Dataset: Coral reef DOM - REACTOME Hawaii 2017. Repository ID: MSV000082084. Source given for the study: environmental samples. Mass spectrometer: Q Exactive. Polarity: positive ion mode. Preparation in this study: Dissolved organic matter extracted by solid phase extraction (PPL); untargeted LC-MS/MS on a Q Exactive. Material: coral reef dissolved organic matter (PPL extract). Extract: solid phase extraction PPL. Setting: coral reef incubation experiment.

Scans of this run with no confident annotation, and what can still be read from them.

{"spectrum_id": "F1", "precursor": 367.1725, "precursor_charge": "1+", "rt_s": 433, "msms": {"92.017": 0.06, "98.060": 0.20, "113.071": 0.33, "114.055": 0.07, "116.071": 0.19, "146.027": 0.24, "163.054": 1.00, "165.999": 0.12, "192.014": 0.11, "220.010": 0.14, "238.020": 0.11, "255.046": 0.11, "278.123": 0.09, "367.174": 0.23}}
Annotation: Small ions: 116.071 C5H10NO2+, 114.055 C5H8NO2+, 113.071 C5H9N2O+, 98.060 C5H8NO+. No formula scored well. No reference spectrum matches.

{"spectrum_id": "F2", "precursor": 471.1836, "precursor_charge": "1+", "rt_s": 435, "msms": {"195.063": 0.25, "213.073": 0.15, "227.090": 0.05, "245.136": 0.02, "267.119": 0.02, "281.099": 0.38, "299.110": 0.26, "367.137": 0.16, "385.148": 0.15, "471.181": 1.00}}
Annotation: No formula scored well. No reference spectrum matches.

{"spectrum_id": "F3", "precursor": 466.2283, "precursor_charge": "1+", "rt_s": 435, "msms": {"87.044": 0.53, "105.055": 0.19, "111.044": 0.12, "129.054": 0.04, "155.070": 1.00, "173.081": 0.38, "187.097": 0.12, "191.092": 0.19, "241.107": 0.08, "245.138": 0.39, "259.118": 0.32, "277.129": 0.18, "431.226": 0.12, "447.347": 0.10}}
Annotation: Small ions: 155.070 C8H11O3+, 111.044 C6H7O2+, 105.055 C4H9O3+, 87.044 C4H7O2+. No formula scored well. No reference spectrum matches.

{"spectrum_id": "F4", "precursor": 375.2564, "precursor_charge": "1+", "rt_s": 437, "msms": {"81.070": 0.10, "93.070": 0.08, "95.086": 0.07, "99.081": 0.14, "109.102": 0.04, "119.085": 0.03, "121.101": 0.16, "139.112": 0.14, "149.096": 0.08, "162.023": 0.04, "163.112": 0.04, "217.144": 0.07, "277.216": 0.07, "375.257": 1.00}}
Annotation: Small ions: 163.112 C11H15O+, 149.096 C10H13O+, 139.112 C9H15O+, 121.101 C9H13+, 119.085 C9H11+, 109.102 C8H13+, 99.081 C6H11O+, 95.086 C7H11+, 93.070 C7H9+, 81.070 C6H9+. No formula scored well. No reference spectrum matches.

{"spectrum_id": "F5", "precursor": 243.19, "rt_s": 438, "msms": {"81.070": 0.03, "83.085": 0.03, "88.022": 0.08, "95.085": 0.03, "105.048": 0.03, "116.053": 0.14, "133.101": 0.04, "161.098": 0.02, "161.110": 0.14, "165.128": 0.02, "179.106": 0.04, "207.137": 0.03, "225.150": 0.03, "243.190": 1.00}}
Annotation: Small ions: 95.085 C7H11+, 83.085 C6H11+, 81.070 C6H9+. No formula scored well. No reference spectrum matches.

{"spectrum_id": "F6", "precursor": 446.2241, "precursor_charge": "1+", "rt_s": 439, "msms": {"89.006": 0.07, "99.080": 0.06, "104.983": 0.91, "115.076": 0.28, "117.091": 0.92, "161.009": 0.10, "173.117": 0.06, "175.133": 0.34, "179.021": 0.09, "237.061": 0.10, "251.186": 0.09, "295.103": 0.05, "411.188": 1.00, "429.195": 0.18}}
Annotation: Small ions: 117.091 C6H13O2+, 115.076 C6H11O2+, 99.080 C6H11O+. No formula scored well. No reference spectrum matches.

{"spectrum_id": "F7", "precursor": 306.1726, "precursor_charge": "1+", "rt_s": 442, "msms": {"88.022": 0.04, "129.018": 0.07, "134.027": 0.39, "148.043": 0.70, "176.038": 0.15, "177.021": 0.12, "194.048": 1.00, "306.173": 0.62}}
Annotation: No formula scored well. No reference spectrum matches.

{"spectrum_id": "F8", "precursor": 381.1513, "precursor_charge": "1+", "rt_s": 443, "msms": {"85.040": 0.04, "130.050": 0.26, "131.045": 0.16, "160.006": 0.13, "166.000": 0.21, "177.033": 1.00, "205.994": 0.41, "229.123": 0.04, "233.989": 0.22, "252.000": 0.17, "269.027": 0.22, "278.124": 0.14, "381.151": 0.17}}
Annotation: Small ions: 130.050 C5H8NO3+. No formula scored well. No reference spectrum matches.

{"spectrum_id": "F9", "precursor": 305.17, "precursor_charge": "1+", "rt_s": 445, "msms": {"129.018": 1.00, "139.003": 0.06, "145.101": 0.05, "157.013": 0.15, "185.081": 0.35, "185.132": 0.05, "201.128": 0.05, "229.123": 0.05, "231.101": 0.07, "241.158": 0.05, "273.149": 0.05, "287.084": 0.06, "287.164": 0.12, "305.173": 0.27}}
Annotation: Small ions: 129.018 C5H5O4+. No formula scored well. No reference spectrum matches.

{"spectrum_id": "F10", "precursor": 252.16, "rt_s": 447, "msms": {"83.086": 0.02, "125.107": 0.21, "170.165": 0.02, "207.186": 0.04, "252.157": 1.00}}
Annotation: Small ions: 170.165 C9H20N3+, 83.086 C6H11+. No formula scored well. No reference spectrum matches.

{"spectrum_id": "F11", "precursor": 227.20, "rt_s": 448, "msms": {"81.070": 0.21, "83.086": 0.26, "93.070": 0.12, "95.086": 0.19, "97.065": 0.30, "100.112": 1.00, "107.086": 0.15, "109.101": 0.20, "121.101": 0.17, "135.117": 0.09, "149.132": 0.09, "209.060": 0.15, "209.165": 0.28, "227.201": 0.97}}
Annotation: Small ions: 109.101 C8H13+, 97.065 C6H9O+, 95.086 C7H11+, 83.086 C6H11+, 81.070 C6H9+. No formula scored well. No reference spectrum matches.

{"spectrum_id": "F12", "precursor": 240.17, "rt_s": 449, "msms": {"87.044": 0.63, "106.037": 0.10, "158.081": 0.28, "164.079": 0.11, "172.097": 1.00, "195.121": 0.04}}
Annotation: Small ions: 87.044 C4H7O2+. No formula scored well. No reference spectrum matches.

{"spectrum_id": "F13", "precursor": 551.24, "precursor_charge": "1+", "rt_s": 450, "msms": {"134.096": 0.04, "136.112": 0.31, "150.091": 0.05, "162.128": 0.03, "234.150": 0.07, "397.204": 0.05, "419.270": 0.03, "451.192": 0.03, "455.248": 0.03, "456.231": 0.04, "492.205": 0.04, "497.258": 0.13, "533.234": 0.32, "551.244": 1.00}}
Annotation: Small ions: 162.128 C11H16N+, 150.091 C9H12NO+, 136.112 C9H14N+, 134.096 C9H12N+. No formula scored well. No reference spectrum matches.

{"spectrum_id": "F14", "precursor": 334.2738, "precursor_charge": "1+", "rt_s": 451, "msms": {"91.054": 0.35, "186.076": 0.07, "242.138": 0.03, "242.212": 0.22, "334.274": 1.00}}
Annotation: Small ions: 91.054 C7H7+. No formula scored well. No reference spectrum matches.

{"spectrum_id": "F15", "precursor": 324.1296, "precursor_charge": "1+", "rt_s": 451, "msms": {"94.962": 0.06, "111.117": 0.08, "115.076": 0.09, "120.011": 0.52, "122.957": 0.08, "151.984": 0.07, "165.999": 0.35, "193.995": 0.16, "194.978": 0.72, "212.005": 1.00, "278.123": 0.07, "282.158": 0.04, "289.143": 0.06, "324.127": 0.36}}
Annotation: Small ions: 115.076 C6H11O2+, 111.117 C8H15+. No formula scored well. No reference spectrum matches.

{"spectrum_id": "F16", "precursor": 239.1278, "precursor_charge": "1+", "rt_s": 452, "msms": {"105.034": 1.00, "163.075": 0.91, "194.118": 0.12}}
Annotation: No formula scored well. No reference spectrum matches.

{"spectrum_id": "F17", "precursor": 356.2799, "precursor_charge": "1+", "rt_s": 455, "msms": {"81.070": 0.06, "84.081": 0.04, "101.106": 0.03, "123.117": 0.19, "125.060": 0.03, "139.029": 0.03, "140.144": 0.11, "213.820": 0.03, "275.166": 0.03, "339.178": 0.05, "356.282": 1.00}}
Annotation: Small ions: 140.144 C9H18N+, 125.060 C7H9O2+, 123.117 C9H15+, 84.081 C5H10N+, 81.070 C6H9+. No formula scored well. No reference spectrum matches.

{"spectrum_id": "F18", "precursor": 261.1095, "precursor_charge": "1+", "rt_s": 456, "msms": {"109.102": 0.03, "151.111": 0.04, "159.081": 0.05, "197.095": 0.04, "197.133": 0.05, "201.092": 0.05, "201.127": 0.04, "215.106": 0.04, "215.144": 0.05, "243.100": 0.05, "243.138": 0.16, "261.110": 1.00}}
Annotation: Small ions: 109.102 C8H13+. No formula scored well. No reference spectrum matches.

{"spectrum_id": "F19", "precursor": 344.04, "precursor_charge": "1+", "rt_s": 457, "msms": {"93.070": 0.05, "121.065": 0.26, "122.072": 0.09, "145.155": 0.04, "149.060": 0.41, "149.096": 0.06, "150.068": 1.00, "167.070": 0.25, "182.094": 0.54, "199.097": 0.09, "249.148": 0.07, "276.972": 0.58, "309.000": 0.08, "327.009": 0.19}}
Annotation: Small ions: 121.065 C8H9O+. No formula scored well. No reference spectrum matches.

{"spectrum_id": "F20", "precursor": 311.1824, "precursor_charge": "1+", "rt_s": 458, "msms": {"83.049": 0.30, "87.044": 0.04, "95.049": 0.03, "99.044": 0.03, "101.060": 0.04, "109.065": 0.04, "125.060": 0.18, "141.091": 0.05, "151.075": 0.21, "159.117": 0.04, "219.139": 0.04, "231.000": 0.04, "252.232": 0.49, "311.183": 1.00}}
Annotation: Small ions: 159.117 C12H15+, 109.065 C7H9O+, 101.060 C5H9O2+, 99.044 C5H7O2+, 87.044 C4H7O2+, 83.049 C5H7O+. No formula scored well. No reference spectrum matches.

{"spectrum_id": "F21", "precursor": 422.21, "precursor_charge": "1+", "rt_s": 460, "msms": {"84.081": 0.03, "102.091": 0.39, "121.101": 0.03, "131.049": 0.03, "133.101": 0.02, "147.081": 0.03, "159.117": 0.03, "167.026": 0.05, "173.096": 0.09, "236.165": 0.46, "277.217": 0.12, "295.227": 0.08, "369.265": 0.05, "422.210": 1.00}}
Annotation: Small ions: 159.117 C12H15+, 133.101 C10H13+, 121.101 C9H13+, 102.091 C5H12NO+, 84.081 C5H10N+. No formula scored well. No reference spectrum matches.

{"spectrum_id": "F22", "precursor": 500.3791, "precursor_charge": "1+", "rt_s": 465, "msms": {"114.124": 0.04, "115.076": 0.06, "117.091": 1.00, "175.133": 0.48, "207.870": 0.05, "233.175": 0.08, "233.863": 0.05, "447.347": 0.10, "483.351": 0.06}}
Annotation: Small ions: 117.091 C6H13O2+, 115.076 C6H11O2+. No formula scored well. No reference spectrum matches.

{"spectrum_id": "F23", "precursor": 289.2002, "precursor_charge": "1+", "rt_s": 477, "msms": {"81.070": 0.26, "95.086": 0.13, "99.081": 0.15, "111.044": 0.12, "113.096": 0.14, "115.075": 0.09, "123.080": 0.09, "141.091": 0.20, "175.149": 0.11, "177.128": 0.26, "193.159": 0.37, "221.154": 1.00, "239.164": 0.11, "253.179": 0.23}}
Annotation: Small ions: 141.091 C8H13O2+, 113.096 C7H13O+, 99.081 C6H11O+, 95.086 C7H11+, 81.070 C6H9+. No formula scored well. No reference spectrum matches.

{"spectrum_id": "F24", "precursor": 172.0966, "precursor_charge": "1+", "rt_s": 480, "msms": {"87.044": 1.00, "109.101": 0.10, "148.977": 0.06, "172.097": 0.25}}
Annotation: Small ions: 109.101 C8H13+, 87.044 C4H7O2+. No formula scored well. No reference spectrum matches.

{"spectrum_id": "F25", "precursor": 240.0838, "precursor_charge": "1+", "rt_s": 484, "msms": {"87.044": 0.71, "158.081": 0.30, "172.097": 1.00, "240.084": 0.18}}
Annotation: Small ions: 172.097 C8H14NO3+, 158.081 C7H12NO3+, 87.044 C4H7O2+. No formula scored well. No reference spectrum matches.

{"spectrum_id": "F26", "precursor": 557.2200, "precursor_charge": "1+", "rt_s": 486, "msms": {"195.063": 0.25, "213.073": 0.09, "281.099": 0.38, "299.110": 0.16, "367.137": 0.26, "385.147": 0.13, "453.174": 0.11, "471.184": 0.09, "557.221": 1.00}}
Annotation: No formula scored well. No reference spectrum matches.

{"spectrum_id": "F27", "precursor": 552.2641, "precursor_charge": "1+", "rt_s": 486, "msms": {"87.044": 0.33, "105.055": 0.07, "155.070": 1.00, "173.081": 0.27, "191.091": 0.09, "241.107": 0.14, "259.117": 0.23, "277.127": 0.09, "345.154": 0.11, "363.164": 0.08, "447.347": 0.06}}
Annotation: Small ions: 173.081 C8H13O4+, 155.070 C8H11O3+, 105.055 C4H9O3+, 87.044 C4H7O2+. No formula scored well. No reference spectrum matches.

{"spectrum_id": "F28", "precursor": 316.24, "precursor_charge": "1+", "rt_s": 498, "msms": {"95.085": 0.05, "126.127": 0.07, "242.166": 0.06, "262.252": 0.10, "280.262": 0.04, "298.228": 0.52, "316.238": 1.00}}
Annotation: Small ions: 126.127 C8H16N+, 95.085 C7H11+. No formula scored well. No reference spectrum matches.

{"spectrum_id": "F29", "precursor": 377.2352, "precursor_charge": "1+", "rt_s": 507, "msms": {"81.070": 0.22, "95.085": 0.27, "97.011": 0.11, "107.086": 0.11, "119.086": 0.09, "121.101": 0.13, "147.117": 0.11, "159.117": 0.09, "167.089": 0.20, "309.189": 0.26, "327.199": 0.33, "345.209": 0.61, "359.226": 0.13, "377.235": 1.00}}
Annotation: Small ions: 159.117 C12H15+, 147.117 C11H15+, 121.101 C9H13+, 119.086 C9H11+, 107.086 C8H11+, 95.085 C7H11+, 81.070 C6H9+. No formula scored well. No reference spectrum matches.
